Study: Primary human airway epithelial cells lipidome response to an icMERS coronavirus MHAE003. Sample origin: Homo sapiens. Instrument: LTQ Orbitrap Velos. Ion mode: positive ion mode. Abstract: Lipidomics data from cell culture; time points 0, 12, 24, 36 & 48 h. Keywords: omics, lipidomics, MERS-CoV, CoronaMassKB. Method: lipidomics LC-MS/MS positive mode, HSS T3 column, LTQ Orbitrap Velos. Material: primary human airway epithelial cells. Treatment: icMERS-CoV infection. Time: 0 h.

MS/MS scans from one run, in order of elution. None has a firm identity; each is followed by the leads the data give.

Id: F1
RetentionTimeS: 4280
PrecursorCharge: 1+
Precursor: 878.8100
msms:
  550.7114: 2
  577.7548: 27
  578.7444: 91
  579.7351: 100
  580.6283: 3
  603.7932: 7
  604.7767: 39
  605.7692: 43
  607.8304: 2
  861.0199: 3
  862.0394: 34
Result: Tentative composition C55H106NO6+. What was isolated is the M+2 isotope of that ion.

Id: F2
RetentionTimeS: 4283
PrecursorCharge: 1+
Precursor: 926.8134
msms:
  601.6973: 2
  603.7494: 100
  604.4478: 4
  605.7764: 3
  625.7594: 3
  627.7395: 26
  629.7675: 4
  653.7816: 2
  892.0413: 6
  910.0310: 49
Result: Tentative composition C59H108NO6+.

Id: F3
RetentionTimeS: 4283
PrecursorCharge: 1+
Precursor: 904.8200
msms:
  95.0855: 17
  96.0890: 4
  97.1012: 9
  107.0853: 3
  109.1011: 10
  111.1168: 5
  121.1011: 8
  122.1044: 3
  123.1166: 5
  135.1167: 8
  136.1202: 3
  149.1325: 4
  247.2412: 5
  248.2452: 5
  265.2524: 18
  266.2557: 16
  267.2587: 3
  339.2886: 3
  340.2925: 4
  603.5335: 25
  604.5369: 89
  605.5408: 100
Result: Tentative composition C57H108NO6+. What was isolated is the M+2 isotope of that ion.

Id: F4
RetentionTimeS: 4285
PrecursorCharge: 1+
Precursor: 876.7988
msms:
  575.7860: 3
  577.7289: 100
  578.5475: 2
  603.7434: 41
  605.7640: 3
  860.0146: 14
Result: The ion is C55H106NO6+. A better scan would help confirm this.

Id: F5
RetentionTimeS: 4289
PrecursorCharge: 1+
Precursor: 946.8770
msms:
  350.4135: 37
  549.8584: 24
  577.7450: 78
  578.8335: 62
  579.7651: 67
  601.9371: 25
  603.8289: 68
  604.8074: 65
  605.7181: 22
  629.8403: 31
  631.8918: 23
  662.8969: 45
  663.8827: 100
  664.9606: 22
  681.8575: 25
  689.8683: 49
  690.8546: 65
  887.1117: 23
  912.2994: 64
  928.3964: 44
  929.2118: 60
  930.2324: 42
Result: Tentative composition C60H116NO6+.

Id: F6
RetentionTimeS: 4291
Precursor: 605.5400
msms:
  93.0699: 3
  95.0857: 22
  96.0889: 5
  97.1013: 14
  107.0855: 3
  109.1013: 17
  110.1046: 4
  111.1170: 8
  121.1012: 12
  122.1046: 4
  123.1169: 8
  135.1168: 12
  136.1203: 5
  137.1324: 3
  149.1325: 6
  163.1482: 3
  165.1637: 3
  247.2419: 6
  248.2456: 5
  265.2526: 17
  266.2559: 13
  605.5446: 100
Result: Tentative composition C39H71O4+. What was isolated is the M+2 isotope of that ion.

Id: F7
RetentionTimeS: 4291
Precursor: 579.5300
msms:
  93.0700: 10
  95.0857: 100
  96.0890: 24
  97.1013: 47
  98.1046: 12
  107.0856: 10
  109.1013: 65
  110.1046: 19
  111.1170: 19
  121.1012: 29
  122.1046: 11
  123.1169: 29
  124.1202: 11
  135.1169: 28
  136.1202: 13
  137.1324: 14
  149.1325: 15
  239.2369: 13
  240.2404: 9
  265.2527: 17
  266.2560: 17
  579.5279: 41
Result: Low-mass fragments fit 149.1325 C11H17+, 137.1324 C10H17+, 135.1169 C10H15+, 123.1169 C9H15+, 121.1012 C9H13+, 111.1170 C8H15+, 109.1013 C8H13+, 107.0856 C8H11+, 97.1013 C7H13+, 95.0857 C7H11+, 93.0700 C7H9+. No confident formula. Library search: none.

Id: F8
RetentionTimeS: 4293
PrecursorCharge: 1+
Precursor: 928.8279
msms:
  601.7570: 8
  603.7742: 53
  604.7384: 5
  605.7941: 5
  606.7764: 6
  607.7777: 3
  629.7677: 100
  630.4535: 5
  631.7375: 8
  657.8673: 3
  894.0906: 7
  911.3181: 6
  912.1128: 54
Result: Tentative composition C59H110NO6+.
